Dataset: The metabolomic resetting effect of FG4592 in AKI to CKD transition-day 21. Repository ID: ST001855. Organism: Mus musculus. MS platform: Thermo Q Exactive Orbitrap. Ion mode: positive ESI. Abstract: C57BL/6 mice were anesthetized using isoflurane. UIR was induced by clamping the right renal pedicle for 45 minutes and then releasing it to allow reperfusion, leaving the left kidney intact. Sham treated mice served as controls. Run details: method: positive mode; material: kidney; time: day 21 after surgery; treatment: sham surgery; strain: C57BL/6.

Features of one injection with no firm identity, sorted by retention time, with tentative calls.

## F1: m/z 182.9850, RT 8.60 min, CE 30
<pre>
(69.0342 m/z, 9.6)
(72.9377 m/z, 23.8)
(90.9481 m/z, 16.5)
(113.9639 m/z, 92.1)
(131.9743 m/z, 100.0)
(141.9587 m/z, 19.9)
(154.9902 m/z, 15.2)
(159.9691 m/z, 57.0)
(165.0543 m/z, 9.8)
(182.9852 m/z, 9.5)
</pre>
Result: Likely inorganic or metal-containing ion.

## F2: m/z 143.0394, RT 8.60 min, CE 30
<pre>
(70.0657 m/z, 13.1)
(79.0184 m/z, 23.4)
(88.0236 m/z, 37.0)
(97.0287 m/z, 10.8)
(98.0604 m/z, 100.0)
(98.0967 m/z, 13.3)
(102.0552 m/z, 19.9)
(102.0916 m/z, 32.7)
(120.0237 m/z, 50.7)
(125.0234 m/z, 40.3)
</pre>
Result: Fragments with one fitting formula: 98.0604 C5H8NO+, 70.0657 C4H8N+. The spectrum may be mixed.

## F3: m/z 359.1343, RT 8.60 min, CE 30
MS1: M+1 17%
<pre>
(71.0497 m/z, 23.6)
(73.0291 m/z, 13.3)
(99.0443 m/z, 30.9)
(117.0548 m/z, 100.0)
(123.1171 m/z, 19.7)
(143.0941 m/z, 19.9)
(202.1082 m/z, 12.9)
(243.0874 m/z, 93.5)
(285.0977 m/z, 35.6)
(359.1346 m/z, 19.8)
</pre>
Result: C17H19N4O5+; most likely C17H18N4O5 as [M+H]+. No structure assigned.
Fragment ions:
m/z 359.1346 C17H19N4O5+ (precursor)
m/z 285.0977 C14H13N4O3+ (loss of C3H6O2)
m/z 243.0874 C12H11N4O2+
m/z 123.1171 C9H15+
m/z 117.0548 C5H9O3+
m/z 99.0443 C5H7O2+
m/z 73.0291 C3H5O2+
m/z 71.0497 C4H7O+
Ranked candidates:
CC(=O)C(O)C(O)Cn1c2nc(=O)[nH]c(=O)c-2nc2cc(C)c(C)cc21 as [M+H]+ 0.16
Cc1cc2nc3c(=O)[nH]c(=O)nc-3n(CC3OCC(O)C3O)c2cc1C as [M+H]+ 0.15
Riboflavin, Cc1cc2nc3c(=O)[nH]c(=O)nc-3n(CC(O)C(O)C(O)CO)c2cc1C as [M+H-H2O]+ 0.05
Cc1cc2nc3c(=O)[nH]c(=O)nc-3n(CC(O)C3COCO3)c2cc1C as [M+H]+ 0.04
something else 0.60

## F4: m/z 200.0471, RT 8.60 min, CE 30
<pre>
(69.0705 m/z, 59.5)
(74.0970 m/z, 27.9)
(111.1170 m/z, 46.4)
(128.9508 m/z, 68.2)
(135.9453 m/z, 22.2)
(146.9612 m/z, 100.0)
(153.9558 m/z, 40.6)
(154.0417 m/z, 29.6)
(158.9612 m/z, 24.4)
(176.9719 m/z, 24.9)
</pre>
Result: C9H11ClNO2+; most likely C9H10ClNO2 as [M+H]+. No structure assigned. Some main peaks are unassigned, so the spectrum may be mixed. The spectrum may be mixed.

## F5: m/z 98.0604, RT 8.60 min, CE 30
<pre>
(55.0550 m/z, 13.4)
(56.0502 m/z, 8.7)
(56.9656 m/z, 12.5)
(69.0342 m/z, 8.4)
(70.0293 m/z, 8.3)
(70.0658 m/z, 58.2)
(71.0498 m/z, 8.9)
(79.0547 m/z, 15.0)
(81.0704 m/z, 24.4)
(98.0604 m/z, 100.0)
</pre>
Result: Best ion formula, uncertain: C5H8NO+. The spectrum may be mixed.
Fragment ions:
m/z 98.0604 C5H8NO+ (precursor)
m/z 71.0498 C4H7O+ (loss of HCN)
m/z 70.0658 C4H8N+ (loss of CO)
m/z 70.0293 C3H4NO+ (loss of C2H4)
m/z 69.0342 C4H5O+ (loss of CH3N)
m/z 56.0502 C3H6N+ (loss of C2H2O)
m/z 55.0550 C4H7+ (loss of HNCO)

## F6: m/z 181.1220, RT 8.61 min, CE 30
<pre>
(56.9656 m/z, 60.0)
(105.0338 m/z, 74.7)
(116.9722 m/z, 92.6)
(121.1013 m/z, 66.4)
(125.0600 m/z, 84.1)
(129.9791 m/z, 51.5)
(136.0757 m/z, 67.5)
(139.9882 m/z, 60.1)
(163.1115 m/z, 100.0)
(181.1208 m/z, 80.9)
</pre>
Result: Neutral losses: H2O to 163.1115, C4H8 to 125.0600, C2H4O2 to 121.1013. Fragments with one fitting formula: 136.0757 C8H10NO+, 125.0600 C7H9O2+, 121.1013 C9H13+. The spectrum may be mixed.

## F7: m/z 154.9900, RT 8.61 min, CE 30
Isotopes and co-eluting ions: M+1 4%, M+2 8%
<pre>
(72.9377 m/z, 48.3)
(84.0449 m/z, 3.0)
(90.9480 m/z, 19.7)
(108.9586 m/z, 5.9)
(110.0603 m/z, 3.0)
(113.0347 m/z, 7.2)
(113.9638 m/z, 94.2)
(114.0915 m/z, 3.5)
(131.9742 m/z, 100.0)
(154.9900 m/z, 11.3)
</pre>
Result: Likely inorganic or metal-containing ion.

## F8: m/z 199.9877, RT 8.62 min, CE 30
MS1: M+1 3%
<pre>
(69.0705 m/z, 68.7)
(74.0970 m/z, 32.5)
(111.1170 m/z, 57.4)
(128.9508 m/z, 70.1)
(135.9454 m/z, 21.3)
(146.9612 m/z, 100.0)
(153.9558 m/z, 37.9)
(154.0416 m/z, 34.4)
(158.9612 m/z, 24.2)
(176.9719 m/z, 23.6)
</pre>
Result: Reads as iron adduct ion (FeC5H8N2O3+).

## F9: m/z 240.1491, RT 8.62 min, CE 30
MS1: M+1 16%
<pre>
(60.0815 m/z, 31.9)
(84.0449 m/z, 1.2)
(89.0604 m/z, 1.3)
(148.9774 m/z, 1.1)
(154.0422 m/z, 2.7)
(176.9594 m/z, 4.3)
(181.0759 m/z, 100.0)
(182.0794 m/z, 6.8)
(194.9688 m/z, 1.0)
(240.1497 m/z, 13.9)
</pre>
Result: Best ion formula, uncertain: C15H18N3+.
Fragment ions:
m/z 240.1497 C15H18N3+ (precursor)
m/z 181.0759 C12H9N2+ (loss of C3H9N)
m/z 60.0815 C3H10N+
Ranked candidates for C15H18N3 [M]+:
C[N+](C)(C)Cc1nccc2c1[nH]c1ccccc12 (in silico) 0.15
something else 0.85

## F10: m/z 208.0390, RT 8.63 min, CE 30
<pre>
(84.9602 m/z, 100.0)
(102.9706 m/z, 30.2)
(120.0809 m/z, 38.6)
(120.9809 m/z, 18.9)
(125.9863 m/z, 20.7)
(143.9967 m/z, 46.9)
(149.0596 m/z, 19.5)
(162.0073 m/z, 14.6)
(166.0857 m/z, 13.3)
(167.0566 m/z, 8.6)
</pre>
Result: Reads as calcium adduct ion (CaC7H10N3O2+). The spectrum may be mixed.

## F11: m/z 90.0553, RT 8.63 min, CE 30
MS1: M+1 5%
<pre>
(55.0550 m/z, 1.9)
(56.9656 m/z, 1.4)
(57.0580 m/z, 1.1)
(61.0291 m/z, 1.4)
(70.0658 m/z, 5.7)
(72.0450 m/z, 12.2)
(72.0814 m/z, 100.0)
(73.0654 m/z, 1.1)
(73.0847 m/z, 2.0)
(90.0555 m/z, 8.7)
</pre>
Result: The ion is C3H8NO2+. Some main peaks are unassigned, so the spectrum may be mixed.

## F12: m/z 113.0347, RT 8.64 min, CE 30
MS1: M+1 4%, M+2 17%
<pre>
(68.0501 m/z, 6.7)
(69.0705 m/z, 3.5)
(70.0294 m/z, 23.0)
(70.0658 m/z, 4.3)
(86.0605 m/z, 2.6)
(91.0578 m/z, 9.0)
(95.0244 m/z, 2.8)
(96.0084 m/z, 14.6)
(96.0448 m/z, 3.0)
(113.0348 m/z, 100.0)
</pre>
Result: Tentatively Uracil, O=c1cc[nH]c(=O)[nH]1 (C4H4N2O2, [M+H]+).
Fragment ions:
m/z 113.0348 C4H5N2O2+ (precursor)
m/z 96.0084 C4H2NO2+ (loss of NH3)
m/z 95.0244 C4H3N2O+ (loss of H2O)
m/z 70.0294 C3H4NO+ (loss of HNCO)
Ranked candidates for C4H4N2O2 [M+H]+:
Uracil, O=c1cc[nH]c(=O)[nH]1 0.56
something else 0.44

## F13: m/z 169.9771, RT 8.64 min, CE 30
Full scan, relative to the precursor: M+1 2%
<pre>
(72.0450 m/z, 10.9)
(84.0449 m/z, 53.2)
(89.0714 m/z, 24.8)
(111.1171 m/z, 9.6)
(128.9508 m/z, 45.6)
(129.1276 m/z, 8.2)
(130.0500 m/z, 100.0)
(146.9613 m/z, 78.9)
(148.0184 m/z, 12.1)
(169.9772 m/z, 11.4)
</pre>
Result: Reads as iron adduct ion (FeC4H6N2O2+).

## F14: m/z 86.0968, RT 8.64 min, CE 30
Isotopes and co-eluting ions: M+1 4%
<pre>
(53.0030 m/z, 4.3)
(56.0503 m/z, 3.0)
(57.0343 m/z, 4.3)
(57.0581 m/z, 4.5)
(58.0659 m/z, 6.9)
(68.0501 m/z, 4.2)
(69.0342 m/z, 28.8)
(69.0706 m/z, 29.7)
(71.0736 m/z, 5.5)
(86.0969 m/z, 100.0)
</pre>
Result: C5H12N+; most likely C5H11N as [M+H]+. No structure assigned.

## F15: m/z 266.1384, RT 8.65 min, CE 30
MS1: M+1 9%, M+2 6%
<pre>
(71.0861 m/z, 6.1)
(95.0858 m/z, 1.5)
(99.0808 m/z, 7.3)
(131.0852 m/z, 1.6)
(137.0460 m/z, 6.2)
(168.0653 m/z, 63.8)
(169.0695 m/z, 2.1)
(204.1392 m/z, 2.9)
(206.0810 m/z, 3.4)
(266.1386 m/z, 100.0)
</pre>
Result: Best ion formula, uncertain: C14H20NO4+.
Fragment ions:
m/z 266.1386 C14H20NO4+ (precursor)
m/z 206.0810 C11H12NO3+ (loss of C3H8O)
m/z 204.1392 C13H18NO+ (loss of CH2O3)
m/z 168.0653 C8H10NO3+ (loss of C6H10O)
m/z 99.0808 C6H11O+
m/z 71.0861 C5H11+
